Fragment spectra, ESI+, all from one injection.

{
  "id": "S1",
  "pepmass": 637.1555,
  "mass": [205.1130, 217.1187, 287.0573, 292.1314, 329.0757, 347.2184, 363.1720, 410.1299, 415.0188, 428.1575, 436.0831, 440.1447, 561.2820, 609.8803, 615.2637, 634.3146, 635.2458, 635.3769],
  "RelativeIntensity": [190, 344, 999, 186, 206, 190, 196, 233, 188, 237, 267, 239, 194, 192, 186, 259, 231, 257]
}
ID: Tentative composition C32H29O14+. This scan alone may not settle the call. Much of the strong signal is not assigned to this ion. Retention time: 4.5 min.

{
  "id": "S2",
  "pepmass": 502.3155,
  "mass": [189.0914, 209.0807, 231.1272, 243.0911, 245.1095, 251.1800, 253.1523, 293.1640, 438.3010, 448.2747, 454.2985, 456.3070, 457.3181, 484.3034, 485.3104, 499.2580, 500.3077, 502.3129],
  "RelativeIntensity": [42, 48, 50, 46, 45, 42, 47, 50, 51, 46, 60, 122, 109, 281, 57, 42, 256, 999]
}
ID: Tentative composition C29H44NO6+. This scan alone may not settle the call. Retention time: 3.4 min.

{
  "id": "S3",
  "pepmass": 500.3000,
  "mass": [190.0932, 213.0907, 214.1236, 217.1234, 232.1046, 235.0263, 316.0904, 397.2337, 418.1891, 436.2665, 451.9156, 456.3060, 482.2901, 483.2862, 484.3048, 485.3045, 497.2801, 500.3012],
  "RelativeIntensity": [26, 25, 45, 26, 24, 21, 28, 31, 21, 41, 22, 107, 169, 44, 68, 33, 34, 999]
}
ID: Tentative composition C29H42NO6+. Retention time: 3.3 min.

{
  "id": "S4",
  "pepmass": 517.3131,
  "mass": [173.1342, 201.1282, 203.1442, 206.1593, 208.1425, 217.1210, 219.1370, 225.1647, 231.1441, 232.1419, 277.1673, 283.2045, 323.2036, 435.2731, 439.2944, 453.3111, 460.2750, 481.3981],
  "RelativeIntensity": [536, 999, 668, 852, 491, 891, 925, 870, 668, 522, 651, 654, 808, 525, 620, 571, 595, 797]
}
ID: Tentative composition C30H45O7+. This scan alone may not settle the call. Retention time: 4.1 min.

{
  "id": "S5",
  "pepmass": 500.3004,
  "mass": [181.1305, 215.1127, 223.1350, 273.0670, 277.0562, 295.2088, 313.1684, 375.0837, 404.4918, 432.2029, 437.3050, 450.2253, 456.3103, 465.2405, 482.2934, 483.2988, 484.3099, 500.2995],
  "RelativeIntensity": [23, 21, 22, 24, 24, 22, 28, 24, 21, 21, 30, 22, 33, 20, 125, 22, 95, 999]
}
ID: Tentative composition C29H42NO6+. This scan alone may not settle the call. Retention time: 3.3 min.

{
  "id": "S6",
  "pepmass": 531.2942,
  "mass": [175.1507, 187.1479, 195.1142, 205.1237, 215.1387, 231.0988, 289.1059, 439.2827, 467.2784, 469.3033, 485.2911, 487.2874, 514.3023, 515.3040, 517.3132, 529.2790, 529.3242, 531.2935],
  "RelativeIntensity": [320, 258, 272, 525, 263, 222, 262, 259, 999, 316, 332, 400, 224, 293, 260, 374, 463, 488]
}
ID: Composition C30H43O8+; not identified further. Retention time: 4.2 min.

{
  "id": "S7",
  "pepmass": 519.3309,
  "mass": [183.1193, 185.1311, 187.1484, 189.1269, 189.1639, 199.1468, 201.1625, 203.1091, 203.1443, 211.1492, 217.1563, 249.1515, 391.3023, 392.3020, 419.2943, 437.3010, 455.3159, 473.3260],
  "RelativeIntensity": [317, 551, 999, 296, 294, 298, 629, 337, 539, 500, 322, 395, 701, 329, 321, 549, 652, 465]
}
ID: Tentative composition C30H47O7+. This scan alone may not settle the call. Retention time: 4.7 min.

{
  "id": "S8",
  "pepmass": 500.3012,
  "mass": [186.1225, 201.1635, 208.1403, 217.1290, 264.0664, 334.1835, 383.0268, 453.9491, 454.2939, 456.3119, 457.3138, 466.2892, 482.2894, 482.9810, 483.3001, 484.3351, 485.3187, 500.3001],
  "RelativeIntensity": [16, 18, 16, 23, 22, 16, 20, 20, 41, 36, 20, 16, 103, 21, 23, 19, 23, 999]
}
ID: Tentative composition C29H42NO6+. Retention time: 3.4 min.

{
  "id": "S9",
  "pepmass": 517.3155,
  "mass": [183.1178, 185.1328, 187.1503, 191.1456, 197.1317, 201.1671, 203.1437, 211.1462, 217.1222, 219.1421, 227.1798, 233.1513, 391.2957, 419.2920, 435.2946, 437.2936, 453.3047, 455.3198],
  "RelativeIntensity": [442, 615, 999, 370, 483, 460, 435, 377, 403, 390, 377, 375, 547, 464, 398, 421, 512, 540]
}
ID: Composition C30H45O7+; not identified further. This scan alone may not settle the call. Retention time: 4.7 min.

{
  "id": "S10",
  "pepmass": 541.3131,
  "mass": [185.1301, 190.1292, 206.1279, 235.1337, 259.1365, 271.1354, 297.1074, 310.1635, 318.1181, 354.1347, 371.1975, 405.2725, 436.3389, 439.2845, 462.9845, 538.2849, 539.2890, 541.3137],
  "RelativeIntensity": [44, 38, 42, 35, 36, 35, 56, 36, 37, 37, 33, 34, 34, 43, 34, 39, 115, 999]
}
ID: Composition C30H46NaO7+; not identified further. This ion alone may not settle the call. Retention time: 4.3 min.

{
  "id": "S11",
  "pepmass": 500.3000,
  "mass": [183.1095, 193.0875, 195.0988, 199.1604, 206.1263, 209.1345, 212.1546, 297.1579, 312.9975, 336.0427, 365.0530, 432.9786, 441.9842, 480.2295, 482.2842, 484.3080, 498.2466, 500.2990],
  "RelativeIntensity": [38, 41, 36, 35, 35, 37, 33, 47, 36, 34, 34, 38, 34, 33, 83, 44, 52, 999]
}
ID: Tentative composition C29H42NO6+. This scan alone may not settle the call. Retention time: 3.3 min.

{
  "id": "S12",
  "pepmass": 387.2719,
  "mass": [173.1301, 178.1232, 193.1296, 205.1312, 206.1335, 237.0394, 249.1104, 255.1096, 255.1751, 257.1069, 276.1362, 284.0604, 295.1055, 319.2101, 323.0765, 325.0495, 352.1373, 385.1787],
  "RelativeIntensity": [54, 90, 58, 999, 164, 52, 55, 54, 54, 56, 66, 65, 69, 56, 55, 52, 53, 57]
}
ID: Composition C20H36N4NaO2+; not identified further. This scan alone may not settle the call. Retention time: 3.6 min.
Peak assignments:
m/z 178.1232 C11H16NO+
m/z 205.1312 C10H18N2NaO+ (C10H18N2O lost)
m/z 255.1751 C18H23O+ (C2H13N4NaO lost)
m/z 319.2101 C15H28N4NaO2+ (C5H8 lost)

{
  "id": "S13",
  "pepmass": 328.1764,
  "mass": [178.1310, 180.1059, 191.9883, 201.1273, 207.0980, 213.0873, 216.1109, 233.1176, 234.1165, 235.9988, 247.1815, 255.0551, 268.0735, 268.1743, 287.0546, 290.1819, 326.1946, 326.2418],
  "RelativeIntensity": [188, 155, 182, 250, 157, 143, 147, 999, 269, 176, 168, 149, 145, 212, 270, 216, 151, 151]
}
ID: Composition C16H26NO6+; not identified further. This scan alone may not settle the call. Much of the strong signal is not assigned to this ion. Retention time: 3.4 min.

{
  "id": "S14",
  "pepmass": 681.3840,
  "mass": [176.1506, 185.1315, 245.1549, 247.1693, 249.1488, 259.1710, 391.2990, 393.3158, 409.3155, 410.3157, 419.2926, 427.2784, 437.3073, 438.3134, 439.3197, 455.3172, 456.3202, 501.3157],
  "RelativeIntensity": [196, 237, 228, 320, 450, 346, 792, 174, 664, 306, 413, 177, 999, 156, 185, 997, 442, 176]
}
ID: C36H57O12+; most likely C36H56O12 as [M+H]+. No structure assigned. Retention time: 4.7 min.

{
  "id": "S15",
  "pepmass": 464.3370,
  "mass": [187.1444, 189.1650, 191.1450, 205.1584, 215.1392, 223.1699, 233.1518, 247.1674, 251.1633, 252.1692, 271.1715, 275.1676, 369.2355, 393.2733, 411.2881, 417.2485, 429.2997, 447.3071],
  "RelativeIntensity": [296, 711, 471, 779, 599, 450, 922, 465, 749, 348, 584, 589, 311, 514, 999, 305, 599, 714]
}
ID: Tentative composition C27H46NO5+. Retention time: 4.6 min.

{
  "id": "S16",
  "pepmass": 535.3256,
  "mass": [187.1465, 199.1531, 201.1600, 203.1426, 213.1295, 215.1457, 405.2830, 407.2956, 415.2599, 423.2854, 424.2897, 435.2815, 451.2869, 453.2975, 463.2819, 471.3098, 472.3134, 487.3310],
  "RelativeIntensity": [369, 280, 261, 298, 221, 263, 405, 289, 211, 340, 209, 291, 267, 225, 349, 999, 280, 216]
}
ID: Tentative composition C30H47O8+. This scan alone may not settle the call. Retention time: 4.6 min.

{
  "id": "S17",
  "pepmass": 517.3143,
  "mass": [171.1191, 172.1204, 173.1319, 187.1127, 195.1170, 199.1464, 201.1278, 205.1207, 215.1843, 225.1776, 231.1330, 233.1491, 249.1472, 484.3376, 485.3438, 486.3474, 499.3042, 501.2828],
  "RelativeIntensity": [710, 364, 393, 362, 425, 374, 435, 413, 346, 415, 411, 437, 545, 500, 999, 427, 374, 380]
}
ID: Tentative composition C30H45O7+. This scan alone may not settle the call. Retention time: 4.1 min.

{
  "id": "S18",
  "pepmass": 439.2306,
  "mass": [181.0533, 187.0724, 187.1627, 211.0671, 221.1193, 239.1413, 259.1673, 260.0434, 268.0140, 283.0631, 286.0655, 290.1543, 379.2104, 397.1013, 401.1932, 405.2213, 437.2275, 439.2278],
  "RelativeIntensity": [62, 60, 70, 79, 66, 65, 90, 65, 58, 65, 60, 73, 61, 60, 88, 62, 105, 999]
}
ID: Tentative composition C21H36NaO8+. This scan alone may not settle the call. Retention time: 3.9 min.

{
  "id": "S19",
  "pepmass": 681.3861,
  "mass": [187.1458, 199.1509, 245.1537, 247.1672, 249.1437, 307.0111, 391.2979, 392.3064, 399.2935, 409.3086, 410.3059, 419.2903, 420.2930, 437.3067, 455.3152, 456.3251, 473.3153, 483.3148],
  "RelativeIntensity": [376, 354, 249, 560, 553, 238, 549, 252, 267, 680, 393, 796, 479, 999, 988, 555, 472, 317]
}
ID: Tentative composition C36H57O12+. Retention time: 4.7 min.

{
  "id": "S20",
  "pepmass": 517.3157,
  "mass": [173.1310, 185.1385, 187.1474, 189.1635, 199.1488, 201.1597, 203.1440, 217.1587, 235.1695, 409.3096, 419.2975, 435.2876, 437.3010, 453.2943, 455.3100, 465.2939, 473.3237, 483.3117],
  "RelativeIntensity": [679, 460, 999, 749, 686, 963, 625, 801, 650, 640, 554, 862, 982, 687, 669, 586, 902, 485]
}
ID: Composition C30H45O7+; not identified further. Retention time: 4.7 min.

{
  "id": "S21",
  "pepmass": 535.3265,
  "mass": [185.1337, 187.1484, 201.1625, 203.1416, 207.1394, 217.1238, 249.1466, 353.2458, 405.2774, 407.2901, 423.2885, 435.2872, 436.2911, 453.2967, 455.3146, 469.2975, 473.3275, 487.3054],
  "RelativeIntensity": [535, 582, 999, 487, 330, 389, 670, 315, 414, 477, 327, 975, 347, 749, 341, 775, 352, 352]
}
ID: Tentative composition C30H47O8+. This ion alone may not settle the call. Retention time: 4.7 min.

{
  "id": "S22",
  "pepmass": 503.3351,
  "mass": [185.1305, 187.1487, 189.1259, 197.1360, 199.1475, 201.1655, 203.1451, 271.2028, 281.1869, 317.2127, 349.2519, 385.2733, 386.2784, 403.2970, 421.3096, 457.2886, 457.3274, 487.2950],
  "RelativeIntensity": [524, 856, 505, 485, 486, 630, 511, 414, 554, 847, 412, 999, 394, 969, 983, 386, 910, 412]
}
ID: Tentative composition C30H47O6+. This scan alone may not settle the call. Retention time: 4.6 min.

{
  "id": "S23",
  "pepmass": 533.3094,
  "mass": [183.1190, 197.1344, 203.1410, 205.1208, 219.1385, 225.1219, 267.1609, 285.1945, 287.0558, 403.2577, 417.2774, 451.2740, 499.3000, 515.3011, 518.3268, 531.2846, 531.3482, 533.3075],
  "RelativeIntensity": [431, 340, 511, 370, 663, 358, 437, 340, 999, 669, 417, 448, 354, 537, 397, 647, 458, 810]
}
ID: Tentative composition C30H45O8+. This scan alone may not settle the call. Much of the strong signal is not assigned to this ion. Retention time: 4.4 min.

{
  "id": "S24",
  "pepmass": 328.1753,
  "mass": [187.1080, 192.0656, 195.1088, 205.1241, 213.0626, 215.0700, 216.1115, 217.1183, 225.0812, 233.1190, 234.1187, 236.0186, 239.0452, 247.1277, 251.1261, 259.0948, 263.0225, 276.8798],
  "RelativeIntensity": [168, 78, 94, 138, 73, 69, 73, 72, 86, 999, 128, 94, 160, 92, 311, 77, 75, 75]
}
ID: Tentative composition C16H26NO6+. Retention time: 3.5 min.

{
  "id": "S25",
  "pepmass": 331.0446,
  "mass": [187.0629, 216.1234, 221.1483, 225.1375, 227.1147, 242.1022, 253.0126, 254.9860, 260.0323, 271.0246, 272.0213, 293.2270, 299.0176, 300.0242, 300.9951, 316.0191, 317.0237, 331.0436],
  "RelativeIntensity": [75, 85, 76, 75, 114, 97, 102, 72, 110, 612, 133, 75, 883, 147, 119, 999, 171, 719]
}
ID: Tentative composition C16H11O8+. Retention time: 4.1 min.
Peak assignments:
m/z 260.0323 C13H8O6+•
m/z 331.0436 precursor

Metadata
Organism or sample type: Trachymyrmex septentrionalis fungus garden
Acquired on: maXis
Material: fungus garden
Extract: dichloromethane/methanol
Method: C18 reversed phase, ESI, maXis Q-TOF
Study: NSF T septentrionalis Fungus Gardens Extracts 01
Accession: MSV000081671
